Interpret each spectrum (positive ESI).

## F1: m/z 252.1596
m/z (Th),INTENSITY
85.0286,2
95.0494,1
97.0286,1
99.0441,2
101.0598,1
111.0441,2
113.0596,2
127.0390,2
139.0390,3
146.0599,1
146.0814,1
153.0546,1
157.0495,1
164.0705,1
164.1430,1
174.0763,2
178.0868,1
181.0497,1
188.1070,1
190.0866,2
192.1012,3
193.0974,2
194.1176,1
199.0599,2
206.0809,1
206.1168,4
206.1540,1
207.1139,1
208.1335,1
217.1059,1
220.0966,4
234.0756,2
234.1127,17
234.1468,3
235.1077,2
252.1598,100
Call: Neutral losses: C2H6O to 206.1168. Best ion formula, uncertain: C14H22NO3+. A better scan would help confirm this. It comes off at 78 s.

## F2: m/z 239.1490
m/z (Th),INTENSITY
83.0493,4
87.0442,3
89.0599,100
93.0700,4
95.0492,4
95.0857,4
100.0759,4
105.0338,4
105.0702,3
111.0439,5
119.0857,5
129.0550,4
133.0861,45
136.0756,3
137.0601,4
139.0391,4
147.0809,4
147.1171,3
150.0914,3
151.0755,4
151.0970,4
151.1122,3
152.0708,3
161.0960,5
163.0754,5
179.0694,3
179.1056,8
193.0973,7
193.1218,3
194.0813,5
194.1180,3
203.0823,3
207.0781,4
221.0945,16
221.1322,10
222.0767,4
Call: By mass alone: 133.0861 C6H13O3+, 89.0599 C4H9O2+. Commonly read as 133.0861 (polyethylene glycol unit), 89.0599 (polyethylene glycol unit), though other structures fit. Formula candidates: C10H23O6+ 0.44. It comes off at 74 s.

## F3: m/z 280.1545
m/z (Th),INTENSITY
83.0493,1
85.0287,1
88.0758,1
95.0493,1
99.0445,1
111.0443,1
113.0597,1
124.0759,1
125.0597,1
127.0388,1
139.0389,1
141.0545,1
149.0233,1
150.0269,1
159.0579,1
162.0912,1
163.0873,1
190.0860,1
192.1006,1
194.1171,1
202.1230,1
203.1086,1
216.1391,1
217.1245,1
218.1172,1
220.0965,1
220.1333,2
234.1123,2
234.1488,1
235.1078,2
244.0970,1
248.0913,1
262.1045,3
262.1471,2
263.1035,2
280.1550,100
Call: Neutral losses: CH2O2 to 234.1488, C2H6O to 234.1123, C2H4O2 to 220.1333, CH2O2 + H2O to 216.1391. Main product ions: 234.1123 C13H16NO3+, 220.1333 C13H18NO2+, 218.1172 C13H16NO2+, 149.0233 C8H5O3+, 113.0597 C6H9O2+, 111.0443 C6H7O2+. Best ion formula, uncertain: C15H22NO4+. (p = 0.89). It comes off at 76 s.

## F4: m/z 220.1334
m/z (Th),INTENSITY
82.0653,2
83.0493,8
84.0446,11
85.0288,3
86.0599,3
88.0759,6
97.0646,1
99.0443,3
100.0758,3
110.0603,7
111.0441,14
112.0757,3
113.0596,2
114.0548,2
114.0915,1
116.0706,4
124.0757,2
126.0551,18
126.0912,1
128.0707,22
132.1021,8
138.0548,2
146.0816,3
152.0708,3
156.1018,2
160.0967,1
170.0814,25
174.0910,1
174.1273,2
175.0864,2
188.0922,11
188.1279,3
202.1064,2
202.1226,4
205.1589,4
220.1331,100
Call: Neutral losses: H2O to 202.1226, C5H8 to 152.0708. Fragments: 132.1021 C6H14NO2+, 128.0707 C6H10NO2+, 126.0551 C6H8NO2+, 111.0441 C6H7O2+, 84.0446 C4H6NO+, 83.0493 C5H7O+. C13H18NO2+; most likely C13H17NO2 as [M+H]+. No structure assigned. (p = 0.79). It comes off at 75 s.

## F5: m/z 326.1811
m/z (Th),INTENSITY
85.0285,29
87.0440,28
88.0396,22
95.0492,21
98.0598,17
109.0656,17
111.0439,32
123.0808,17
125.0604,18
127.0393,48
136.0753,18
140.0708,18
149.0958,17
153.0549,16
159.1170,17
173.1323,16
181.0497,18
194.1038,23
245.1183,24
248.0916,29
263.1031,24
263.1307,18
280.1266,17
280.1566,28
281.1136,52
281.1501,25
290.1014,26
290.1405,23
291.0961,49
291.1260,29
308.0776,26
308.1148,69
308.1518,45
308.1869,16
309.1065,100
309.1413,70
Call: Best ion formula, uncertain: C13H28NO8+. The call may need more than this one scan. It comes off at 79 s.

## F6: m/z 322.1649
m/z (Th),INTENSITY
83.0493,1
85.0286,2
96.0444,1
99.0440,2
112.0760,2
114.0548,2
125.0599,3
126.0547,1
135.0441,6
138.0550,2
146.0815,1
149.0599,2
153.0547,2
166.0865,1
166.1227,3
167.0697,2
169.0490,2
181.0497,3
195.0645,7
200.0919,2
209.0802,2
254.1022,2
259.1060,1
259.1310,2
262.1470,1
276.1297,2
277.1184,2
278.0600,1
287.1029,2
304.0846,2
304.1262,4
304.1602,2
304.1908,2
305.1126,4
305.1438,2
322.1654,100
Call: Neutral losses: C5H8 to 254.1022. Peaks explained: 195.0645 C10H11O4+, 135.0441 C8H7O2+. Best ion formula, uncertain: C17H24NO5+. (p = 0.57). It comes off at 72 s.

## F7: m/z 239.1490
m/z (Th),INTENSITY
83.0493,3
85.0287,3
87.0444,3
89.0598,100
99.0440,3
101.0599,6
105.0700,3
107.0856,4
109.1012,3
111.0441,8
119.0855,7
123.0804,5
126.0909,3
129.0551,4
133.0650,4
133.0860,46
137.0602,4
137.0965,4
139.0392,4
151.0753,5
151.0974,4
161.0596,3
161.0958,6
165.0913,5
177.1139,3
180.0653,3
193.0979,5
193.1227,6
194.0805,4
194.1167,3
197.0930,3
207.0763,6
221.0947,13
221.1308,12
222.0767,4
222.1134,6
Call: By mass alone: 133.0860 C6H13O3+, 89.0598 C4H9O2+. Commonly read as 133.0860 (polyethylene glycol unit), 89.0598 (polyethylene glycol unit), though other structures fit. Formula candidates: C10H23O6+ 0.45. It comes off at 80 s.

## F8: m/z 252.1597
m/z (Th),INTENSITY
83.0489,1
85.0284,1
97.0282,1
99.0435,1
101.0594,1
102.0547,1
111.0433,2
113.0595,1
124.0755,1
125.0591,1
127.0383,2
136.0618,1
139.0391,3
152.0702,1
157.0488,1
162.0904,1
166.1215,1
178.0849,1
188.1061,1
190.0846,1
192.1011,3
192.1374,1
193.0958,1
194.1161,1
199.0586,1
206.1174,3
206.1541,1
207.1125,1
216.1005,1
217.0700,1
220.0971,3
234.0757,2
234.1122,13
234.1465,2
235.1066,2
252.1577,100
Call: Neutral losses: C2H6O to 206.1174. By mass alone: 139.0391 C7H7O3+, 124.0755 C7H10NO+, 101.0594 C5H9O2+, 97.0282 C5H5O2+, 83.0489 C5H7O+. It comes off at 72 s.

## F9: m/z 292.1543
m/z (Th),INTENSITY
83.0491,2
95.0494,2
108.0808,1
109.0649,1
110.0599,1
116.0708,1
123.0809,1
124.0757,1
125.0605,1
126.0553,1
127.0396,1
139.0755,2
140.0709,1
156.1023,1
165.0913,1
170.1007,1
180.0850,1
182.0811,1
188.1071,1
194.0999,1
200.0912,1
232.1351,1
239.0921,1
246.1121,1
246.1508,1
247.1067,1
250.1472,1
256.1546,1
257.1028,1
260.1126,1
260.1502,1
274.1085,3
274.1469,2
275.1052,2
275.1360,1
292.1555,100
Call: Neutral losses: C2H6O to 246.1121. Assigned ions: 139.0755 C8H11O2+, 95.0494 C6H7O+. C16H22NO4+; most likely C16H21NO4 as [M+H]+. No structure assigned. (p = 0.78). It comes off at 72 s.

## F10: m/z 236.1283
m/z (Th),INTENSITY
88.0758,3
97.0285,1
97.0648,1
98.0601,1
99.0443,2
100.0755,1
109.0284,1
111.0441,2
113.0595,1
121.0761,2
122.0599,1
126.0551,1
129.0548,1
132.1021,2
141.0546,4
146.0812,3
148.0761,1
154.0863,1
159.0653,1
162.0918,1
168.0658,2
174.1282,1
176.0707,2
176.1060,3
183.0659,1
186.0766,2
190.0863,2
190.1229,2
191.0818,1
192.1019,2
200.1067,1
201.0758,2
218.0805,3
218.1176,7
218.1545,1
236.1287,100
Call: Neutral losses: H2O to 218.1176, CH2O2 to 190.1229, C2H6O to 190.0863, C5H8 to 168.0658. Peaks explained: 218.1176 C13H16NO2+, 141.0546 C7H9O3+. C13H18NO3+; most likely C13H17NO3 as [M+H]+. No structure assigned. (p = 0.71). It comes off at 78 s.

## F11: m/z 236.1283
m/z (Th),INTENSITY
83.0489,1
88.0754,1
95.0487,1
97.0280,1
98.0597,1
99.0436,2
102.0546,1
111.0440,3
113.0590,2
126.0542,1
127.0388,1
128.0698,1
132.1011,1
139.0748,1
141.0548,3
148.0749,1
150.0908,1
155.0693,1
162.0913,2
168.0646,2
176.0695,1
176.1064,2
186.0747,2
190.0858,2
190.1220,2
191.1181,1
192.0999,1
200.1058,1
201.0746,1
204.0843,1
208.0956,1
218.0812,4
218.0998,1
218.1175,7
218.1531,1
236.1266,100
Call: Neutral losses: H2O to 218.1175, CH2O2 to 190.1220, C2H6O to 190.0858, C2H4O2 to 176.1064. By mass alone: 162.0913 C10H12NO+, 141.0548 C7H9O3+, 111.0440 C6H7O2+, 97.0280 C5H5O2+, 88.0754 C4H10NO+. It comes off at 70 s.

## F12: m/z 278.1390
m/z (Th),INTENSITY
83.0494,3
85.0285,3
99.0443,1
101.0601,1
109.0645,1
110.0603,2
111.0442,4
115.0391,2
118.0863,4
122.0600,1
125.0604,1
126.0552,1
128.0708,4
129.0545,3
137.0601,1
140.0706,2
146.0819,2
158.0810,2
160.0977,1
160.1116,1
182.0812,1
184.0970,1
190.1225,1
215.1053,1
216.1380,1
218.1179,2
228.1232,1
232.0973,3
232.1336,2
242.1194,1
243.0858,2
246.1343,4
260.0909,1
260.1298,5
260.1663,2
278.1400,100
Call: Neutral losses: H2O to 260.1298, CH2O2 to 232.1336, C2H6O to 232.0973, C2H4O2 to 218.1179. Fragments: 129.0545 C6H9O3+, 128.0708 C6H10NO2+, 118.0863 C5H12NO2+, 111.0442 C6H7O2+, 85.0285 C4H5O2+, 83.0494 C5H7O+. Composition C15H20NO4+; not identified further. (p = 0.99). It comes off at 75 s.

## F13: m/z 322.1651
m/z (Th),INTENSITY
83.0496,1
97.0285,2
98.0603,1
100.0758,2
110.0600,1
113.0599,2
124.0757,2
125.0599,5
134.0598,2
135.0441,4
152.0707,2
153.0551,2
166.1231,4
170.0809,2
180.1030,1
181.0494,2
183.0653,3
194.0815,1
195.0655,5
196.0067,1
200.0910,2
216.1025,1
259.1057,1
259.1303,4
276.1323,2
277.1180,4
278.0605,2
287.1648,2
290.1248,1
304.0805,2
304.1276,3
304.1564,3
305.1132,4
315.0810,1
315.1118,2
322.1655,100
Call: Peaks explained: 195.0655 C10H11O4+, 125.0599 C7H9O2+. C17H24NO5+; most likely C17H23NO5 as [M+H]+. No structure assigned. (p = 0.80). It comes off at 79 s.

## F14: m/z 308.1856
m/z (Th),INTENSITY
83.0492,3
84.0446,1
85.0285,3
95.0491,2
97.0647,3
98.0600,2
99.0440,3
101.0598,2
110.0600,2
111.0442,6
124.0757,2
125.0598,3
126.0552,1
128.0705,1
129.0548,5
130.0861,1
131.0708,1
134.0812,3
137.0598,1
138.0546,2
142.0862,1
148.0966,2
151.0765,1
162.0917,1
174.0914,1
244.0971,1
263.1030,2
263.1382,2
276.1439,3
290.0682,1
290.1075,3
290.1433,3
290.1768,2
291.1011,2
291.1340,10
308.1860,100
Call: Best ion formula, uncertain: C17H26NO4+. A better scan would help confirm this. (p = 0.79). It comes off at 80 s.
Candidates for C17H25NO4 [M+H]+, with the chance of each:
- 0.13 9-Methylstreptimidone, CC=CC(C)=CC(C)C(=O)CC(O)CC1CC(=O)NC(=O)C1
- 0.87 something else

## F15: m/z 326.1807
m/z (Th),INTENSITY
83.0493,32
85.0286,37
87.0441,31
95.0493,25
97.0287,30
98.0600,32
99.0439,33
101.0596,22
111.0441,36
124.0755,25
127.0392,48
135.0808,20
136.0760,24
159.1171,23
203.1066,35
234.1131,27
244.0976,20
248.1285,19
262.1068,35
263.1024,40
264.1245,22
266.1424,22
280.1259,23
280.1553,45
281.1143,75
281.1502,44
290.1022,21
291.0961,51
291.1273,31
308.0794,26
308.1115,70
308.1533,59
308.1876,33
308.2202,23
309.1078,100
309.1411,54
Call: Best ion formula, uncertain: C13H28NO8+. The call may need more than this one scan. It comes off at 73 s.

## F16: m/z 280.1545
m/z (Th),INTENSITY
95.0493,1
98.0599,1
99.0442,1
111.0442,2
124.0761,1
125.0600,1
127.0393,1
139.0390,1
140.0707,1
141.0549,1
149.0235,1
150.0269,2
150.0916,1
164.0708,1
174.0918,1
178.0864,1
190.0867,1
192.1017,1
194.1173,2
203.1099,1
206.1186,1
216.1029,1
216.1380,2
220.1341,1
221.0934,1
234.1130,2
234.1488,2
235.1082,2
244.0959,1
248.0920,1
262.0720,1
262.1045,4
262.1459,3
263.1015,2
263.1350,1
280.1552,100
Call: Neutral losses: CH2O2 to 234.1488, C2H6O to 234.1130, C2H4O2 to 220.1341, CH2O2 + H2O to 216.1380. Peaks explained: 234.1488 C14H20NO2+, 234.1130 C13H16NO3+, 220.1341 C13H18NO2+, 216.1380 C14H18NO+, 194.1173 C11H16NO2+, 111.0442 C6H7O2+. Best ion formula, uncertain: C15H22NO4+. (p = 0.90). It comes off at 82 s.

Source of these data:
Source given for the study: Ocean Environmental Samples
Instrument: Q Exactive
Sample: method: Q Exactive
Dataset: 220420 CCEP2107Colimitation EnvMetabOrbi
